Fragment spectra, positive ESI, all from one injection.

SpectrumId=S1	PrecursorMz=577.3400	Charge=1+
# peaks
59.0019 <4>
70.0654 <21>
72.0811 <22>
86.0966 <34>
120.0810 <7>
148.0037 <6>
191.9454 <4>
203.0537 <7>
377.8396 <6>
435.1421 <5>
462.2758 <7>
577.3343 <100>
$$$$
Low-mass fragments fit 120.0810 C8H10N+, 86.0966 C5H12N+, 72.0811 C4H10N+, 70.0654 C4H8N+. Retention 266 s.

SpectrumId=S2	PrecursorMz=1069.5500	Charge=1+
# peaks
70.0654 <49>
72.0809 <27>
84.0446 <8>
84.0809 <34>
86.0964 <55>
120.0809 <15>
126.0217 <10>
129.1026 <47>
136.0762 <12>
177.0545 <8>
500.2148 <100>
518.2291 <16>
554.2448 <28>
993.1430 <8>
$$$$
Ion formula probably C52H90KN2O14S2+. This ion alone may not settle the call. Retention 250 s.
Peak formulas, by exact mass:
70.0654: C4H8N+
72.0809: C4H10N+
84.0446: C4H6NO+
84.0809: C5H10N+
86.0964: C5H12N+
120.0809: C8H10N+
126.0217: C2H8NO3S+
136.0762: C8H10NO+
177.0545: C10H9O3+

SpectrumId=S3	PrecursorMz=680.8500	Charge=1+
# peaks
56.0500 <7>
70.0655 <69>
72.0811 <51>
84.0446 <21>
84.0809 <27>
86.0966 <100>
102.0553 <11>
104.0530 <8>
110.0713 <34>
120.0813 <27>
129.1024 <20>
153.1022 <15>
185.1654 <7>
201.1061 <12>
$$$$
Low-mass fragments fit 120.0813 C8H10N+, 110.0713 C5H8N3+, 102.0553 C4H8NO2+, 86.0966 C5H12N+, 84.0809 C5H10N+, 84.0446 C4H6NO+, 72.0811 C4H10N+, 70.0655 C4H8N+, 56.0500 C3H6N+. Retention 263 s.

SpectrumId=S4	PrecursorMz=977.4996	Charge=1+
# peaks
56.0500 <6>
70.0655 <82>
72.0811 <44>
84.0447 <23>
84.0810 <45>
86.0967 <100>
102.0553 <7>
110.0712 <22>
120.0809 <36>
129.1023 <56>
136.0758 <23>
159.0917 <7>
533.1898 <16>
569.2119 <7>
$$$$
Low-mass fragments fit 159.0917 C10H11N2+, 136.0758 C8H10NO+, 120.0809 C8H10N+, 110.0712 C5H8N3+, 102.0553 C4H8NO2+, 86.0967 C5H12N+, 84.0810 C5H10N+, 84.0447 C4H6NO+, 72.0811 C4H10N+, 70.0655 C4H8N+, 56.0500 C3H6N+. Retention 269 s.

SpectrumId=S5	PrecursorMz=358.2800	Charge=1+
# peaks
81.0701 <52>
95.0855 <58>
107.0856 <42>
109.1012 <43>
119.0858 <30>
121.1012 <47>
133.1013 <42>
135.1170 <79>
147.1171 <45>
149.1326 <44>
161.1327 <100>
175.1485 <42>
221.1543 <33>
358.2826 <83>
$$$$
Low-mass fragments fit 149.1326 C11H17+, 147.1171 C11H15+, 135.1170 C10H15+, 133.1013 C10H13+, 121.1012 C9H13+, 119.0858 C9H11+, 109.1012 C8H13+, 107.0856 C8H11+, 95.0855 C7H11+, 81.0701 C6H9+. Retention 266 s.

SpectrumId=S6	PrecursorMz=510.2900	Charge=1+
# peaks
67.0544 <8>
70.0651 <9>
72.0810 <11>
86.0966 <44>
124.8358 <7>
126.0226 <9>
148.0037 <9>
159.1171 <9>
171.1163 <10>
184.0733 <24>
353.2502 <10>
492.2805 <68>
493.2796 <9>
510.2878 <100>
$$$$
Losses from the precursor: H2O to 492.2805. Low-mass fragments fit 171.1163 C13H15+, 159.1171 C12H15+, 86.0966 C5H12N+, 72.0810 C4H10N+, 70.0651 C4H8N+, 67.0544 C5H7+. Ranked ion formulas (unconfirmed): C27H44NO6S+ 0.25. Retention 250 s.

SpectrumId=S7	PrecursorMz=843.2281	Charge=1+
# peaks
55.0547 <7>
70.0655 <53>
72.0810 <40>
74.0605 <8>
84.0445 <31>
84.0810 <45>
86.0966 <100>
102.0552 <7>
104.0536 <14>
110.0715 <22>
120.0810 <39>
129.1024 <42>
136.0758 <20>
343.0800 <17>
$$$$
Low-mass fragments fit 136.0758 C8H10NO+, 120.0810 C8H10N+, 110.0715 C5H8N3+, 102.0552 C4H8NO2+, 86.0966 C5H12N+, 84.0810 C5H10N+, 84.0445 C4H6NO+, 74.0605 C3H8NO+, 72.0810 C4H10N+, 70.0655 C4H8N+, 55.0547 C4H7+. Retention 258 s.

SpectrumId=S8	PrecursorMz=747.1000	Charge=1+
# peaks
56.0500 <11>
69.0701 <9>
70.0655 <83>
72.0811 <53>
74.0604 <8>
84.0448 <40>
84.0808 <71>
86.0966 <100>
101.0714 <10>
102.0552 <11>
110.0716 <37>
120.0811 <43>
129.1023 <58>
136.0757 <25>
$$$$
Low-mass fragments fit 136.0757 C8H10NO+, 120.0811 C8H10N+, 110.0716 C5H8N3+, 102.0552 C4H8NO2+, 101.0714 C4H9N2O+, 86.0966 C5H12N+, 84.0808 C5H10N+, 84.0448 C4H6NO+, 74.0604 C3H8NO+, 72.0811 C4H10N+, 70.0655 C4H8N+, 69.0701 C5H9+, 56.0500 C3H6N+. Retention 268 s.

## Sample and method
Sample origin: Mus musculus
MS platform: Q Exactive
Extract: methanol-water (1:1)
Method: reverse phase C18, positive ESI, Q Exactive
Dataset: ABX 3D Mouse Plates 1-16
Repository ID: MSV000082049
